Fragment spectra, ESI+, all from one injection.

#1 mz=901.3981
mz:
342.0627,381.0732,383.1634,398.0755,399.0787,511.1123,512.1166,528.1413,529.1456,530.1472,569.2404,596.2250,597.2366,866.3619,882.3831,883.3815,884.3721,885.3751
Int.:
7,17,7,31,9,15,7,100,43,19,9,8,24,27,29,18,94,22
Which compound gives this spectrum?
Mass differences fit NH3 to 884.3721, H2O + NH3 to 866.3619. Observed at 295 s.

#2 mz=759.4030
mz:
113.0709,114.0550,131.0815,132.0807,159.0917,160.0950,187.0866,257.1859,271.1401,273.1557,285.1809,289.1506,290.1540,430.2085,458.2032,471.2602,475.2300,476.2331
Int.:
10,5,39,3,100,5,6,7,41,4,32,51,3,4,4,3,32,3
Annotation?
Ion C36H55N8O10+, likely [M+H]+ of C36H54N8O10; structure open. (p = 0.72). Observed at 295 s.
Peaks: 257.1859 = C13H25N2O3+; 187.0866 = C11H11N2O+; 159.0917 = C10H11N2+; 131.0815 = C5H11N2O2+; 114.0550 = C5H8NO2+; 113.0709 = C5H9N2O+

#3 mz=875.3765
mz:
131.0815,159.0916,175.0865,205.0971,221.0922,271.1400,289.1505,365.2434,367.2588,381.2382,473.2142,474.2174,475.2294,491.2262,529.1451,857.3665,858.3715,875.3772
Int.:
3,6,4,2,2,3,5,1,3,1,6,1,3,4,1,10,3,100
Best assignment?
Mass differences fit H2O to 857.3665. Low-mass fragments fit 159.0916 C10H11N2+, 131.0815 C5H11N2O2+. Often a marker: 159.0916 (tryptophan immonium); isomers are possible. Observed at 299 s.

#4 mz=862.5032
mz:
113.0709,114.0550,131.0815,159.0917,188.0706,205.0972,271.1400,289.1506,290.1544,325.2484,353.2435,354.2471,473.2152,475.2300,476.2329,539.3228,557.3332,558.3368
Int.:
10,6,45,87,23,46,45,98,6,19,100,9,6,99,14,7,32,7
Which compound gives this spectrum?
Low-mass fragments fit 159.0917 C10H11N2+, 131.0815 C5H11N2O2+, 114.0550 C5H8NO2+, 113.0709 C5H9N2O+. Often a marker: 159.0917 (tryptophan immonium); isomers are possible. Observed at 308 s.

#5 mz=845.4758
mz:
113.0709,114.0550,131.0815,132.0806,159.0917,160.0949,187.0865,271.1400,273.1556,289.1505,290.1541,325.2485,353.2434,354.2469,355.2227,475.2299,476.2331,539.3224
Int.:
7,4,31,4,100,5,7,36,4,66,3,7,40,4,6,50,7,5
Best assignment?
Low-mass fragments fit 159.0917 C10H11N2+, 131.0815 C5H11N2O2+, 113.0709 C5H9N2O+. Often a marker: 159.0917 (tryptophan immonium); isomers are possible. Observed at 295 s.

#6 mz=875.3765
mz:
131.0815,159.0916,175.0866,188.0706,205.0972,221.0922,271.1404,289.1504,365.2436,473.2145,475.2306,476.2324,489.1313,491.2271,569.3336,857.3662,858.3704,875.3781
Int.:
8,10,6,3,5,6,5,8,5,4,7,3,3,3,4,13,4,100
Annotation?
Mass differences fit H2O to 857.3662. Low-mass fragments fit 159.0916 C10H11N2+, 131.0815 C5H11N2O2+. Often a marker: 159.0916 (tryptophan immonium); isomers are possible. Observed at 303 s.

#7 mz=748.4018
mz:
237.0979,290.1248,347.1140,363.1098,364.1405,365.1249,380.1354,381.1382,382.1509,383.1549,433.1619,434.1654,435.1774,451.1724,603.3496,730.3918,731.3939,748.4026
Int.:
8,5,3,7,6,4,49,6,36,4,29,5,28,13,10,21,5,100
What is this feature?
Candidate ion formulas, none certain: C38H58N3O12+ (score 0.32, explains 94%). Mass differences fit H2O to 730.3918. Observed at 308 s.

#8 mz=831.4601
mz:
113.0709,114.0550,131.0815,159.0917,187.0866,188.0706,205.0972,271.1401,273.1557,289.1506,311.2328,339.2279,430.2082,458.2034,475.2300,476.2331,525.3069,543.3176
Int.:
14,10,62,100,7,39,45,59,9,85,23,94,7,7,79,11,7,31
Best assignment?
Low-mass fragments fit 159.0917 C10H11N2+, 131.0815 C5H11N2O2+, 114.0550 C5H8NO2+, 113.0709 C5H9N2O+. Often a marker: 159.0917 (tryptophan immonium); isomers are possible. Observed at 294 s.

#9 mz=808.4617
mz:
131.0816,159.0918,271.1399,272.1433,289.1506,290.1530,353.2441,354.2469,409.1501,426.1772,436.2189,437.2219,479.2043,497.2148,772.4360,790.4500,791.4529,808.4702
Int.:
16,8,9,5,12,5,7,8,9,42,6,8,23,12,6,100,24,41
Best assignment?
Mass differences fit H2O to 790.4500. Low-mass fragments fit 159.0918 C10H11N2+, 131.0816 C5H11N2O2+. Observed at 306 s.

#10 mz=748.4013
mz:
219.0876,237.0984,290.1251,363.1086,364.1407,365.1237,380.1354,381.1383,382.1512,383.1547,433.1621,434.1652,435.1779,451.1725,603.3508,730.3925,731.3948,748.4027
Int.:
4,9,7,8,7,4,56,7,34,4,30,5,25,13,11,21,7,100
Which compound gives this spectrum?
Candidate ion formulas, none certain: C38H58N3O12+ (score 0.24, explains 97%). Mass differences fit H2O to 730.3925. Observed at 302 s.

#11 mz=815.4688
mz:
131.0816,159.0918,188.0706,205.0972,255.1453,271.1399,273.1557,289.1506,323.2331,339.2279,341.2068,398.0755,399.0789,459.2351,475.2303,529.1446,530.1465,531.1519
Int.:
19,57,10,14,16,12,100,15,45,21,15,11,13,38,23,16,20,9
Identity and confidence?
Low-mass fragments fit 159.0918 C10H11N2+, 131.0816 C5H11N2O2+. Often a marker: 159.0918 (tryptophan immonium); isomers are possible. Observed at 294 s.

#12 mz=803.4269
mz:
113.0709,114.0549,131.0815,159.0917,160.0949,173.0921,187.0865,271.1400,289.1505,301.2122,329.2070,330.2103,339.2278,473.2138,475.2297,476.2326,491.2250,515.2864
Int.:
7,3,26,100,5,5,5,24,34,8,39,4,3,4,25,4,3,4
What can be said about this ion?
Low-mass fragments fit 159.0917 C10H11N2+, 131.0815 C5H11N2O2+, 113.0709 C5H9N2O+. Often a marker: 159.0917 (tryptophan immonium); isomers are possible. Observed at 298 s.

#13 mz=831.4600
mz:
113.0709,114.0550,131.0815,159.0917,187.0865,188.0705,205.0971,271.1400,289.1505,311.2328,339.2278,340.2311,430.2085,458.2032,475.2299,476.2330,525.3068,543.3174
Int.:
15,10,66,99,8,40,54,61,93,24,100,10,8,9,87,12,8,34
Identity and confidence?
Low-mass fragments fit 159.0917 C10H11N2+, 131.0815 C5H11N2O2+, 114.0550 C5H8NO2+, 113.0709 C5H9N2O+. Often a marker: 159.0917 (tryptophan immonium); isomers are possible. Observed at 288 s.

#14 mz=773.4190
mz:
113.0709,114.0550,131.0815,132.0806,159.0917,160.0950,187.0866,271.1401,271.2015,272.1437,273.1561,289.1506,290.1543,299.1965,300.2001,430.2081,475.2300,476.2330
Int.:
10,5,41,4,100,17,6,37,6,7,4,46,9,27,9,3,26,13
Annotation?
Low-mass fragments fit 159.0917 C10H11N2+, 131.0815 C5H11N2O2+, 113.0709 C5H9N2O+. Often a marker: 159.0917 (tryptophan immonium); isomers are possible. Observed at 308 s.

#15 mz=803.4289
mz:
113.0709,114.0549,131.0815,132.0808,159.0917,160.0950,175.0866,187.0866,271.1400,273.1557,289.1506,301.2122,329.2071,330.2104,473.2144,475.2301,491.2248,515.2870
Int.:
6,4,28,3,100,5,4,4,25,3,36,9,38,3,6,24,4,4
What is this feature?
Low-mass fragments fit 159.0917 C10H11N2+, 131.0815 C5H11N2O2+, 113.0709 C5H9N2O+. Often a marker: 159.0917 (tryptophan immonium); isomers are possible. Observed at 303 s.

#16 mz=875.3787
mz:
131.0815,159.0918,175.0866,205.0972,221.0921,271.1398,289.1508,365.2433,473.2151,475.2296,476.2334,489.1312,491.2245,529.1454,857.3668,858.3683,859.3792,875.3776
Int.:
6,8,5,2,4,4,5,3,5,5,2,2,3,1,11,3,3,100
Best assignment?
Mass differences fit H2O to 857.3668. Low-mass fragments fit 159.0918 C10H11N2+, 131.0815 C5H11N2O2+. Often a marker: 159.0918 (tryptophan immonium); isomers are possible. Observed at 303 s.

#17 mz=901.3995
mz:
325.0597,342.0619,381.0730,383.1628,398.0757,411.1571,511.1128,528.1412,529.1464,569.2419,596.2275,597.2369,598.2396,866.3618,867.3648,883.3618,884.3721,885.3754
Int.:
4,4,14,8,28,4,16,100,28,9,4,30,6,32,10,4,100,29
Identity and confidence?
Mass differences fit NH3 to 884.3721, H2O + NH3 to 866.3618. Observed at 287 s.

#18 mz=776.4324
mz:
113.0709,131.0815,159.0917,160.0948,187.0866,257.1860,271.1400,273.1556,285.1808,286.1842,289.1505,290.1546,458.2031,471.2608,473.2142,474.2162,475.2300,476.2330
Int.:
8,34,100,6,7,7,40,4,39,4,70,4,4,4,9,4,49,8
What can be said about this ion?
Low-mass fragments fit 159.0917 C10H11N2+, 131.0815 C5H11N2O2+, 113.0709 C5H9N2O+. Often a marker: 159.0917 (tryptophan immonium); isomers are possible. Observed at 295 s.

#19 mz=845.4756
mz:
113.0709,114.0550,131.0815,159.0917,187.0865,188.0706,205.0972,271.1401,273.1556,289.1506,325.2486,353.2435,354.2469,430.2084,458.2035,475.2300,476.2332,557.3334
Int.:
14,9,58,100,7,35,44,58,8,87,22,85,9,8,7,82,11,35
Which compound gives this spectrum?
Low-mass fragments fit 159.0917 C10H11N2+, 131.0815 C5H11N2O2+, 114.0550 C5H8NO2+, 113.0709 C5H9N2O+. Often a marker: 159.0917 (tryptophan immonium); isomers are possible. Observed at 301 s.

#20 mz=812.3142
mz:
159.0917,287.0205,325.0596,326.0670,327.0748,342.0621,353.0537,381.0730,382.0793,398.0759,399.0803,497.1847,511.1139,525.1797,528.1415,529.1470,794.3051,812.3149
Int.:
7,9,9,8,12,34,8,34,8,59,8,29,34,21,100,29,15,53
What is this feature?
Mass differences fit H2O to 794.3051. Low-mass fragments fit 159.0917 C10H11N2+. Observed at 304 s.

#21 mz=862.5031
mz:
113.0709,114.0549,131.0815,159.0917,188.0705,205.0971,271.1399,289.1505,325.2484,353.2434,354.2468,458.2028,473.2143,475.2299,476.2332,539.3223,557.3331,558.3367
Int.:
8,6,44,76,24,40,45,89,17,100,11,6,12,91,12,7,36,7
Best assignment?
Low-mass fragments fit 159.0917 C10H11N2+, 131.0815 C5H11N2O2+, 114.0549 C5H8NO2+, 113.0709 C5H9N2O+. Often a marker: 159.0917 (tryptophan immonium); isomers are possible. Observed at 303 s.

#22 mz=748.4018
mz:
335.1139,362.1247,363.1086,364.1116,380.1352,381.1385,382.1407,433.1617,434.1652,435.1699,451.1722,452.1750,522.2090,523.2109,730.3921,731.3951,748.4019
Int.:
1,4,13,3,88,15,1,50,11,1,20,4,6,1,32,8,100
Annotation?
Candidate ion formulas, none certain: C38H58N3O12+ (score 0.26, explains 96%). Mass differences fit H2O to 730.3921. Observed at 287 s.

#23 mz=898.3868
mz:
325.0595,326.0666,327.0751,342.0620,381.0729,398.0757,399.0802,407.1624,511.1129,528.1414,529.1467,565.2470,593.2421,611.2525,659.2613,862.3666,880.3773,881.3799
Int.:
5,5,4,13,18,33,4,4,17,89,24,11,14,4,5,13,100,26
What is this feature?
Mass differences fit H2O to 880.3773, 2 H2O to 862.3666. Observed at 297 s.

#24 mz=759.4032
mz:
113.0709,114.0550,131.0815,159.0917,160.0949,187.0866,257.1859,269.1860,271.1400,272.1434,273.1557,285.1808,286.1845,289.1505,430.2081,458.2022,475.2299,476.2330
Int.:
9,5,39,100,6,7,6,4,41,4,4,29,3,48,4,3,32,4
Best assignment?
Ion C36H55N8O10+, likely [M+H]+ of C36H54N8O10; structure open. (p = 0.72). Observed at 289 s.
Peaks: 269.1860 = C14H25N2O3+; 257.1859 = C13H25N2O3+; 187.0866 = C11H11N2O+; 159.0917 = C10H11N2+; 131.0815 = C5H11N2O2+; 114.0550 = C5H8NO2+; 113.0709 = C5H9N2O+

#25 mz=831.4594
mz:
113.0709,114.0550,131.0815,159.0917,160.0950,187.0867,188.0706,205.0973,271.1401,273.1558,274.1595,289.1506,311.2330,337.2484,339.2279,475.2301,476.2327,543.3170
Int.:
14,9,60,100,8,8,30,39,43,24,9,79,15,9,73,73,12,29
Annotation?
Low-mass fragments fit 159.0917 C10H11N2+, 131.0815 C5H11N2O2+, 114.0550 C5H8NO2+, 113.0709 C5H9N2O+. Often a marker: 159.0917 (tryptophan immonium); isomers are possible. Observed at 305 s.

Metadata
Organism: Streptomyces sp.
Mass spectrometer: Q Exactive
Sample: time: 14 days; extract: methanol; medium: ISP-2 agar; material: culture extract; method: C18 reversed phase, positive mode DDA, Q Exactive
Study: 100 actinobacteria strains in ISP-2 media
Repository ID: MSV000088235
